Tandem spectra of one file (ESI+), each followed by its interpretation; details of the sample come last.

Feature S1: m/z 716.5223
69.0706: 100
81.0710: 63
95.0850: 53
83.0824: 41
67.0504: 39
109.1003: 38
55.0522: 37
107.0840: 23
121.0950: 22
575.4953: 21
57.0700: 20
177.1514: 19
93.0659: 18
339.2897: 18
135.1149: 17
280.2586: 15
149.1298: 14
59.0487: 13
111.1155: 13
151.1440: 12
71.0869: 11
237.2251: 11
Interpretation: C39H75NO8P+; most likely C39H74NO8P as [M+H]+. No structure assigned. Confidence 0.79. RT 1718 s.
Fragment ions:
339.2897 = C21H39O3+
111.1155 = C8H15+
109.1003 = C8H13+
107.0840 = C8H11+
95.0850 = C7H11+
69.0706 = C5H9+
59.0487 = C3H7O+
57.0700 = C4H9+

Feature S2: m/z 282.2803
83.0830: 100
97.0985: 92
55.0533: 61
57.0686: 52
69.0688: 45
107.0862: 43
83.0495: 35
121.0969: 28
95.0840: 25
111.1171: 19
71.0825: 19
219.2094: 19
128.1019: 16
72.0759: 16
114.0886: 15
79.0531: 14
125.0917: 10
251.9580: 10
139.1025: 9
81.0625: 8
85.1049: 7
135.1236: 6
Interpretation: Ion formula C18H36NO+; adduct and structure open. Confidence 1.00. RT 1724 s.
Fragment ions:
219.2094 = C16H27+ (C2H9NO lost)
111.1171 = C8H15+
107.0862 = C8H11+
95.0840 = C7H11+
83.0495 = C5H7O+
79.0531 = C6H7+
69.0688 = C5H9+
57.0686 = C4H9+
55.0533 = C4H7+

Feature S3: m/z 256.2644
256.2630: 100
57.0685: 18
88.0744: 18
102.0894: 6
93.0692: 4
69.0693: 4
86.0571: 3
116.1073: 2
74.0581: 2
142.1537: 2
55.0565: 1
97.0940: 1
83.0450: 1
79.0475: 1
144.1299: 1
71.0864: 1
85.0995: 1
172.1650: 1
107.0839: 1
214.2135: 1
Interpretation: Likely Palmitamide, CCCCCCCCCCCCCCCC(N)=O or a close isomer (C16H33NO, [M+H]+). Confidence 0.84. RT 1726 s.
Chance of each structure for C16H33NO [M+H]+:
Palmitamide, CCCCCCCCCCCCCCCC(N)=O, p=0.84
other, p=0.16
Fragment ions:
256.2630 = precursor
116.1073 = C6H14NO+
93.0692 = C7H9+
88.0744 = C4H10NO+
85.0995 = C6H13+
71.0864 = C5H11+
69.0693 = C5H9+
57.0685 = C4H9+

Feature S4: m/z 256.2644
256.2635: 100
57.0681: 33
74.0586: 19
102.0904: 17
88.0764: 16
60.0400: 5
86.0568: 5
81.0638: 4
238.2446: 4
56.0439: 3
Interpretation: Tentatively Palmitamide, CCCCCCCCCCCCCCCC(N)=O or a related isomer (C16H33NO, [M+H]+). Confidence 0.53. RT 1738 s.
Chance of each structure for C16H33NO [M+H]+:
Palmitamide, CCCCCCCCCCCCCCCC(N)=O, p=0.53
other, p=0.47
Fragment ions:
256.2635 = precursor
102.0904 = C5H12NO+
88.0764 = C4H10NO+
74.0586 = C3H8NO+

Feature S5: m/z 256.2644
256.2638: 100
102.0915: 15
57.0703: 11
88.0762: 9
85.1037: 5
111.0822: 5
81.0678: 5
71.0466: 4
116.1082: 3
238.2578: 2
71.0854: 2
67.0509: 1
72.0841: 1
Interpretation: Tentatively Palmitamide, CCCCCCCCCCCCCCCC(N)=O or a related isomer (C16H33NO, [M+H]+). This scan alone may not settle the call. Confidence 0.56. RT 1740 s.
Chance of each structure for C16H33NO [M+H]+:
Palmitamide, CCCCCCCCCCCCCCCC(N)=O, p=0.26
other, p=0.74
Fragment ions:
256.2638 = precursor
102.0915 = C5H12NO+
88.0762 = C4H10NO+
71.0854 = C5H11+
57.0703 = C4H9+

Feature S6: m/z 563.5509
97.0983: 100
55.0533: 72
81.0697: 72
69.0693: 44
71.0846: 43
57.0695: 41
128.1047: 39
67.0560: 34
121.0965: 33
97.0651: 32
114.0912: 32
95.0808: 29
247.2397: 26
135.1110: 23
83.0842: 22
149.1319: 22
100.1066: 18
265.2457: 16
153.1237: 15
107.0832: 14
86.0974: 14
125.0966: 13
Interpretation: Ion formula probably C36H71N2O2+. Confidence 0.58. RT 1746 s.
Chance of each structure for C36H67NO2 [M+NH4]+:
N-[(Z)-octadec-9-enoyl]octadec-9-enamide, CCCCCCCCC=CCCCCCCCC(=O)NC(=O)CCCCCCCC=CCCCCCCCC, p=0.21
other, p=0.79
Fragment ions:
247.2397 = C18H31+
149.1319 = C11H17+
135.1110 = C5H15N2O2+
125.0966 = C8H13O+
121.0965 = C4H13N2O2+
114.0912 = C6H12NO+
97.0651 = C6H9O+
83.0842 = C6H11+
81.0697 = C6H9+
71.0846 = C5H11+
69.0693 = C5H9+
57.0695 = C4H9+
55.0533 = C4H7+

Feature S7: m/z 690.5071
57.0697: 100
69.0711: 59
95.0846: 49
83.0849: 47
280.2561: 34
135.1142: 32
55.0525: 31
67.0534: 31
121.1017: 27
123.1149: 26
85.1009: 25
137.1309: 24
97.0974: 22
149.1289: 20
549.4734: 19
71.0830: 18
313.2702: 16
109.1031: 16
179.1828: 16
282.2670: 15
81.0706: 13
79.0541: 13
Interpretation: Ion formula C37H73NO8P+; adduct and structure open. This scan alone may not settle the call. Confidence 0.98. RT 1746 s.
Fragment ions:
313.2702 = C19H37O3+
137.1309 = C10H17+
121.1017 = C9H13+
95.0846 = C7H11+
85.1009 = C6H13+
83.0849 = C6H11+
81.0706 = C6H9+
79.0541 = C6H7+
67.0534 = C5H7+
57.0697 = C4H9+

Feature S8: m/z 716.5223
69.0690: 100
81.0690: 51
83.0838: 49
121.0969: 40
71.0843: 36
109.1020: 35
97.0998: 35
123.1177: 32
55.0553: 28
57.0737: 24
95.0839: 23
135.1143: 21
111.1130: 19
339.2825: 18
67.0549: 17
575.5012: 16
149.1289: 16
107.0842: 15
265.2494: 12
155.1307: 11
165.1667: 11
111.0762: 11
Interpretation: C39H75NO8P+; most likely C39H74NO8P as [M+H]+. No structure assigned. Confidence 0.78. RT 1746 s.
Fragment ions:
575.5012 = C37H67O4+
265.2494 = C18H33O+
109.1020 = C8H13+
107.0842 = C8H11+
97.0998 = C7H13+
95.0839 = C7H11+
81.0690 = C6H9+
71.0843 = C5H11+
69.0690 = C5H9+
67.0549 = C5H7+
55.0553 = C4H7+

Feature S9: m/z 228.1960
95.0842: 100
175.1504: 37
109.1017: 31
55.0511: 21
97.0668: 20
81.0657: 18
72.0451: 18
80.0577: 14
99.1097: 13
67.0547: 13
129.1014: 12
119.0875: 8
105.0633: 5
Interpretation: C13H26NO2+; most likely C13H25NO2 as [M+H]+. No structure assigned. This scan alone may not settle the call. Confidence 0.79. RT 1753 s.
Fragment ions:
109.1017 = C8H13+
95.0842 = C7H11+
72.0451 = C3H6NO+
67.0547 = C5H7+

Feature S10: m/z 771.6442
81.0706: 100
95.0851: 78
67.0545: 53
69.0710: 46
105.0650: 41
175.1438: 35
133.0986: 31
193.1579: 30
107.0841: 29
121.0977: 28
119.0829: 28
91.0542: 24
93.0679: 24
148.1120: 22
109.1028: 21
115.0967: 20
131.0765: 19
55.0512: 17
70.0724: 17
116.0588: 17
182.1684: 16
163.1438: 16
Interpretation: A weak lead: HexCer 38:2;O2, C44H83NO8, [M+NH4]+. Confidence 0.58. RT 1761 s.
Fragment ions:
193.1579 = C13H21O+
175.1438 = C8H19N2O2+
163.1438 = C7H19N2O2+
148.1120 = C10H14N+
121.0977 = C4H13N2O2+
107.0841 = C8H11+
105.0650 = C3H9N2O2+
95.0851 = C7H11+
91.0542 = C7H7+
81.0706 = C6H9+
67.0545 = C5H7+

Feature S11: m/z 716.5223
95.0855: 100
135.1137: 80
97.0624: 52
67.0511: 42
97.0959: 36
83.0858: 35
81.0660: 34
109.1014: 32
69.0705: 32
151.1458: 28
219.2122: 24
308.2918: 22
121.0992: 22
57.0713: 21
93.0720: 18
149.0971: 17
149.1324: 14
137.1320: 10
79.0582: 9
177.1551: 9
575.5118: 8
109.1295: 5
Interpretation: [M+H]+ of PE 34:2, C39H74NO8P. Much of the strong signal is not assigned to this ion. RT 1761 s.

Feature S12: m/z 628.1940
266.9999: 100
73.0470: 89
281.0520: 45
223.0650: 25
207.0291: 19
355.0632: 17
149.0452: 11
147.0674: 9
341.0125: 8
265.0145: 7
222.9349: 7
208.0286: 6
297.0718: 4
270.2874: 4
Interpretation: Reads as siloxane background ion. Confidence 0.95. RT 1769 s.

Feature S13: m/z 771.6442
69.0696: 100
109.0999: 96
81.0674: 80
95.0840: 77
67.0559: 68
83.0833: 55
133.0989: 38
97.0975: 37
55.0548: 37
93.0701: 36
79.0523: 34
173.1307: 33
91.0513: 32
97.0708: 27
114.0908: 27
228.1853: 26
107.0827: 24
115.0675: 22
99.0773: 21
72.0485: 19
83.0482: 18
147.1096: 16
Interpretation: Ion formula probably C44H87N2O8+. This scan alone may not settle the call. RT 1772 s.

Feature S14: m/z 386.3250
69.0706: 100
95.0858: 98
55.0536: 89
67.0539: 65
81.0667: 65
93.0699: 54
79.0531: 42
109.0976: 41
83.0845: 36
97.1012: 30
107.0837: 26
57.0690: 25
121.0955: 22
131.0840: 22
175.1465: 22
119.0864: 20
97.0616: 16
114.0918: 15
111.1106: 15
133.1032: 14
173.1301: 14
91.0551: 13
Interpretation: Ion formula probably C22H44NO4+. Confidence 0.81. RT 1775 s.
Fragment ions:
175.1465 = C13H19+
131.0840 = C10H11+
119.0864 = C9H11+
114.0918 = C6H12NO+
97.1012 = C7H13+
95.0858 = C7H11+
93.0699 = C7H9+
91.0551 = C7H7+
83.0845 = C6H11+
79.0531 = C6H7+
69.0706 = C5H9+
67.0539 = C5H7+
57.0690 = C4H9+
55.0536 = C4H7+

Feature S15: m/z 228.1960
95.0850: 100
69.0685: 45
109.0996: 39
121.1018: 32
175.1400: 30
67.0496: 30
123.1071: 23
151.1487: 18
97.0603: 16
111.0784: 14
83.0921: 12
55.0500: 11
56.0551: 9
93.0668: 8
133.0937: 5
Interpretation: Ion formula C13H26NO2+; adduct and structure open. This scan alone may not settle the call. Confidence 0.96. RT 1776 s.
Fragment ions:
151.1487 = C11H19+ (C2H7NO2 lost)
121.1018 = C9H13+
109.0996 = C8H13+
95.0850 = C7H11+
69.0685 = C5H9+

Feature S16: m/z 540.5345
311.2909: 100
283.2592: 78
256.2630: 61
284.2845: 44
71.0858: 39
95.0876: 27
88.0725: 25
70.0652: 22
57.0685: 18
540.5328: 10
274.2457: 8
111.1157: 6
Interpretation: Ion formula probably C34H70NO3+. Confidence 0.62. RT 1788 s.
Chance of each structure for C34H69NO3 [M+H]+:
N-(16,18-dihydroxyoctadecyl)hexadecanamide, CCCCCCCCCCCCCCCC(=O)NCCCCCCCCCCCCCCCC(O)CCO, p=0.12
other, p=0.88
Fragment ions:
540.5328 = precursor
311.2909 = C20H39O2+
256.2630 = C16H34NO+
111.1157 = C8H15+
71.0858 = C5H11+
70.0652 = C4H8N+
57.0685 = C4H9+

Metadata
Organism: Vibrio cholerae
Acquired on: 6530A Q-TOF LC/MS
Strain: O1 El Tor A1552 smooth variant
Medium: Lysogeny Broth
Title: Vibrio cholerae in planktonic and biofilm growth modes exposed to Ag nanoparticles
